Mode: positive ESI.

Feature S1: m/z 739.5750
739.5771,100.0 [C44H80KN2O4+ (precursor)]
384.3251,31.4 [C26H42NO+]
665.5950,14.2 [C44H77N2O2+ (H3KO2 lost)]
401.3504,4.8
355.2838,4.2 [C21H39O4+]
721.5353,3.8
355.3074,3.4
367.2945,2.9 [C21H39N2O3+]
703.5841,2.7
195.1222,2.1
409.3380,1.6
367.3128,1.5 [C25H39N2+]
416.3706,1.2
401.3684,1.2
686.5186,1.1
300.2302,1.0
145.1026,1.0
105.0717,0.9
307.2525,0.7
701.6204,0.5
71.0874,0.5
Assignment: C44H80KN2O4+; most likely C44H80N2O4 as [M+K]+. No structure assigned. This ion alone may not settle the call. Estimated probability 0.73. RT 9.6 min.

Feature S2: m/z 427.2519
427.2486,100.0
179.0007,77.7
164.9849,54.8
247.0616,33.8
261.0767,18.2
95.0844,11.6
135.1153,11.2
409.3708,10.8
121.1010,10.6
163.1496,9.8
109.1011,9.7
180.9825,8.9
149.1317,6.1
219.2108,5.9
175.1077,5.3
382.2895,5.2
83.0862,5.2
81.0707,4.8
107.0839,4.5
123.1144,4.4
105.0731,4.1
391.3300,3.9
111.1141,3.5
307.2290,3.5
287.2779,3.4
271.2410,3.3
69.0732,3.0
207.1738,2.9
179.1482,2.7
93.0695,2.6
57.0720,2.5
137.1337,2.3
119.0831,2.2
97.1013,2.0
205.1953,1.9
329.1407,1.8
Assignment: By mass alone: 121.1010 C9H13+, 109.1011 C8H13+, 83.0862 C6H11+, 81.0707 C6H9+. RT 9.6 min.

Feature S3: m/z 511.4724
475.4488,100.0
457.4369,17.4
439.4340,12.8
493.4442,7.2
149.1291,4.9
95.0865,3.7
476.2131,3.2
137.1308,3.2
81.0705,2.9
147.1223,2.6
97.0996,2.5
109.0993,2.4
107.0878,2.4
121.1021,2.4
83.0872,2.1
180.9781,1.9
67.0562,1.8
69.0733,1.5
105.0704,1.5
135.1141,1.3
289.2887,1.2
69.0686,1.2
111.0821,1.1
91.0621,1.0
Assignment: Candidate ion formulas, none certain: C32H63O4+ (36% of fragment height). RT 9.6 min.

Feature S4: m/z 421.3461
421.3442,100.0 [C30H45O+ (precursor)]
403.3341,37.5 [C30H43+ (H2O lost)]
217.1583,31.2 [C15H21O+]
173.1330,29.6 [C13H17+]
175.1501,18.8
207.1687,14.8
191.1849,13.4
95.0867,11.9 [C7H11+]
147.1177,7.8 [C11H15+]
213.1598,7.5
185.1325,7.0 [C14H17+]
174.1383,6.8
164.0745,6.6
161.1357,6.5
135.1169,6.0 [C10H15+]
231.1827,5.9
203.1840,5.5
171.1191,5.1
93.0711,5.0
133.1021,4.5 [C10H13+]
119.0841,4.2
187.1443,3.5
149.1359,3.1
146.0711,3.1
159.1168,2.4 [C12H15+]
231.1677,2.0
203.1437,1.8 [C14H19O+]
189.1660,1.8
149.0936,1.6
121.0994,1.4
105.0681,1.3
Assignment: Best ion formula, uncertain: C30H45O+. Estimated probability 0.84. RT 9.6 min.

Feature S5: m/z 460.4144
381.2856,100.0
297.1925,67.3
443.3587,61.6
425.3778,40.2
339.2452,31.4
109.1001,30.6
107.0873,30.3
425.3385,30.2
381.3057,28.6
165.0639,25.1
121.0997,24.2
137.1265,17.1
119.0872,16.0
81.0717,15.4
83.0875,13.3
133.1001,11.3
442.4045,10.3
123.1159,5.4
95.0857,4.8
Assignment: Best ion formula, uncertain: C30H54NO2+. Much of the strong signal is not assigned to this ion. RT 9.6 min.

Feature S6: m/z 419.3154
149.0240,100.0 [C8H5O3+]
71.0877,36.3
85.1023,17.5 [C6H13+]
127.1479,14.9 [C9H19+]
419.3191,12.2 [C26H43O4+ (precursor)]
57.0724,10.4
133.1082,5.8
401.3501,5.0
121.0279,4.1 [C7H5O2+]
46.0682,3.8
43.0583,3.5
111.0468,3.3
293.1785,3.2
112.0494,2.7
167.0332,2.5
41.0434,2.2
135.0767,2.2
119.0888,2.1
95.0844,1.8
201.1626,1.8
167.0381,1.6
43.0650,1.2
275.1560,1.0
Assignment: [M+H]+ of C26H42O4; a weak lead is Diisononyl phthalate, CC(C)CCCCCCOC(=O)c1ccccc1C(=O)OCCCCCCC(C)C or something close to it. Likely class: Benzene and substituted derivatives. This scan alone may not settle the call. Estimated probability 0.54. RT 9.7 min.
Ranked candidates for C26H42O4 [M+H]+: 0.54 Diisononyl phthalate, CC(C)CCCCCCOC(=O)c1ccccc1C(=O)OCCCCCCC(C)C; 0.05 Bis(3,5,5-trimethylhexyl) phthalate, CC(CCOC(=O)c1ccccc1C(=O)OCCC(C)CC(C)(C)C)CC(C)(C)C; 0.03 bis(2,4-dimethylheptyl) benzene-1,2-dicarboxylate, CCCC(C)CC(C)COC(=O)c1ccccc1C(=O)OCC(C)CC(C)CCC; 0.38 other

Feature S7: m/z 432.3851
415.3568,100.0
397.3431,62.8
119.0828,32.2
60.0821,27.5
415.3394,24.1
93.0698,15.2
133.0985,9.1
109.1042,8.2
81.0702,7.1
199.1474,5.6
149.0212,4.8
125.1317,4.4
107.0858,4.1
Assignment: C28H50NO2+; most likely C28H46O2 as [M+NH4]+. No structure assigned. RT 9.7 min.

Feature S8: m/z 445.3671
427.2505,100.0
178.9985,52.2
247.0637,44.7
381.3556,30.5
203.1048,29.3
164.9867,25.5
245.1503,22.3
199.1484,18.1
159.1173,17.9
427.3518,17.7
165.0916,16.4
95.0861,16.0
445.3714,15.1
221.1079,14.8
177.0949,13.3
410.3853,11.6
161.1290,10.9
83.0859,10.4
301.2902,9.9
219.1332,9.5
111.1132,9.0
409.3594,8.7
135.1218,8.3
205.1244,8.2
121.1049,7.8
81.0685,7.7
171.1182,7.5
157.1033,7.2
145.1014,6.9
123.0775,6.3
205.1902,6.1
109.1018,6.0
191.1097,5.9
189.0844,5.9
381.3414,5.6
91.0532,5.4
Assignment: Best ion formula, uncertain: C29H49O3+. This scan alone may not settle the call. Much of the strong signal is not assigned to this ion. RT 9.7 min.

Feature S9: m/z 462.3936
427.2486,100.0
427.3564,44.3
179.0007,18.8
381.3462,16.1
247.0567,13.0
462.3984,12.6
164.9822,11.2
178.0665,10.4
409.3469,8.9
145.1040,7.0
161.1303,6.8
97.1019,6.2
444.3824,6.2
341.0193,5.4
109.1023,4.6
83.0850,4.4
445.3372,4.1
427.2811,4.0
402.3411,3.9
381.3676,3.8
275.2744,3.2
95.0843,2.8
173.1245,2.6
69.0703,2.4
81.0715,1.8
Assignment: Best ion formula, uncertain: C29H52NO3+. This ion alone may not settle the call. Much of the strong signal is not assigned to this ion. RT 9.7 min.

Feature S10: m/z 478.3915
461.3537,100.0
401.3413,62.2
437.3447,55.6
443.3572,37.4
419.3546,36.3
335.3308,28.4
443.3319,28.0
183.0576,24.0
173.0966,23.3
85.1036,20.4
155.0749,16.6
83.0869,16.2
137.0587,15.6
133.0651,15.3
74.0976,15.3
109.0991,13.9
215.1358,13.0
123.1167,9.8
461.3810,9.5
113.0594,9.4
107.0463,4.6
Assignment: By mass alone: 123.1167 C9H15+, 74.0976 C4H12N+. RT 9.7 min.

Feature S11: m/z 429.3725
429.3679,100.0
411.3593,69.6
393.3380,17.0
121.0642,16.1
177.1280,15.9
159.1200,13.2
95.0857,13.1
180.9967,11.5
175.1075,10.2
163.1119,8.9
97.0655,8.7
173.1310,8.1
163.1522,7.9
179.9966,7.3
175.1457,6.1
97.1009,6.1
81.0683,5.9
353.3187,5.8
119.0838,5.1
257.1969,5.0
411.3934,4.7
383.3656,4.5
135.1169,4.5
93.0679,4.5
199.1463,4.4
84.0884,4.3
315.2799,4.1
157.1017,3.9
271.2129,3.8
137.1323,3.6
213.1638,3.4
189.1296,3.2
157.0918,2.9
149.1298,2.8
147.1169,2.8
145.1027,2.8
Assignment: By mass alone: 157.1017 C12H13+, 137.1323 C10H17+, 135.1169 C10H15+, 97.1009 C7H13+, 97.0655 C6H9O+, 95.0857 C7H11+. RT 9.7 min.

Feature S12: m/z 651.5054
550.6224,100.0
449.3726,78.2
203.1382,56.9 [C9H19N2O3+]
86.0974,52.1 [C5H12N+]
538.4313,46.0 [C31H58N2O5+•]
538.4079,40.1 [C31H56NO6+ (C5H11N3 lost)]
467.3852,34.8 [C27H51N2O4+ (C9H16N2O2 lost)]
421.3771,33.8
550.6473,19.7
185.1299,19.2 [C9H17N2O2+]
132.1027,15.6 [C6H14NO2+]
157.1325,15.6
336.2905,13.7 [C21H38NO2+]
633.4956,13.5 [C36H65N4O5+ (H2O lost)]
316.2239,13.2 [C15H30N3O4+]
423.3684,11.1 [C24H47N4O2+]
298.3643,10.7
449.3957,10.6 [C24H53N2O5+]
520.4114,8.5 [C30H54N3O4+ (C6H13NO2 lost)]
617.4591,8.2
550.6755,5.8
81.0728,5.6
421.4039,5.1 [C28H53O2+]
403.3798,5.0
177.1670,5.0
467.4042,4.5
633.4499,4.2
385.2395,4.1
245.2331,3.9
149.1350,3.0
254.1525,2.6
155.1197,2.1
44.0541,1.6
272.1604,1.4
Assignment: Best ion formula, uncertain: C36H67N4O6+. Estimated probability 0.75. RT 9.7 min.

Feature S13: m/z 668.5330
651.4956,100.0
449.3726,65.2
203.1395,49.6 [C9H19N2O3+]
538.4214,35.4 [C30H56N3O5+ (C6H14N2O lost)]
86.0971,20.8 [C5H12N+]
421.3756,19.3 [C21H49N4O4+]
633.5058,16.8
185.1278,13.2 [C9H17N2O2+]
157.1335,11.9 [C8H17N2O+]
316.2186,11.9 [C24H28+•]
132.1015,9.3 [C6H14NO2+]
615.4742,7.9
467.3748,6.2 [C28H51O5+]
369.2262,6.1
651.4299,4.9
650.6586,4.9
623.5270,4.8
615.5145,4.7
403.3648,4.5 [C21H47N4O3+]
520.3996,4.4 [C31H54NO5+ (C5H16N4O lost)]
651.5457,4.1
632.5685,3.2
623.5103,3.2
520.4254,2.9
466.3979,2.8
453.3488,2.8
467.4000,2.8
339.2948,2.6
385.2454,2.5
651.5743,2.4
358.1083,2.4
633.4232,2.4
633.4671,2.4
337.2806,2.3
259.2131,2.3
135.1169,2.2
Assignment: C36H70N5O6+; most likely C36H66N4O6 as [M+NH4]+. No structure assigned. Likely class: Peptidomimetics. Estimated probability 0.89. RT 9.7 min.

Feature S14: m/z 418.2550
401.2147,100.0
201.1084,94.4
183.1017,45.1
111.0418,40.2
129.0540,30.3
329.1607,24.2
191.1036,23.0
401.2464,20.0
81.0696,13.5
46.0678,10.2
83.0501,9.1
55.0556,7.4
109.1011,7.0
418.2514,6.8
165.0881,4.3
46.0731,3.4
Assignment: By mass alone: 109.1011 C8H13+, 83.0501 C5H7O+, 81.0696 C6H9+. RT 9.7 min.

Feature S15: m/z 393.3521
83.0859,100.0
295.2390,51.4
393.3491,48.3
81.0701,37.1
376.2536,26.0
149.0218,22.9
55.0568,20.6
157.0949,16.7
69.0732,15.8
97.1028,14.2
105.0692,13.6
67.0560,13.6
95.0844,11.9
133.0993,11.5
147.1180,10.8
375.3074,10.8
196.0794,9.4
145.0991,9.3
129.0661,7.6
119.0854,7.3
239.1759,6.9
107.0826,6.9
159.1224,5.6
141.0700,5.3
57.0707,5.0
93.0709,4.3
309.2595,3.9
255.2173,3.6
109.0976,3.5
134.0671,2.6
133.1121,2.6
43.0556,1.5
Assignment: Best ion formula, uncertain: C29H45+. RT 9.7 min.

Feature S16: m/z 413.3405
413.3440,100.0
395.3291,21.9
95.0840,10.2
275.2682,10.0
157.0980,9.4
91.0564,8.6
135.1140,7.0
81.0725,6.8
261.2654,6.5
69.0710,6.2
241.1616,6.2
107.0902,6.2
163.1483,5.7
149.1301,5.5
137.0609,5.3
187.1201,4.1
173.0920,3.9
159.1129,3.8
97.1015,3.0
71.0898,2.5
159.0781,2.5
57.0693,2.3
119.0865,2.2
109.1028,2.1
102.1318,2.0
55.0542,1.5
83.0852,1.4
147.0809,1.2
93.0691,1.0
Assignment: C28H45O2+; most likely C28H44O2 as [M+H]+. No structure assigned. RT 9.7 min.

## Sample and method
Source given for the study: unidentified soil organisms
Instrument: TripleTOF 5600
Material: soil
Method: positive mode, TripleTOF 5600
Dataset: Nitrogen deposition soil samples
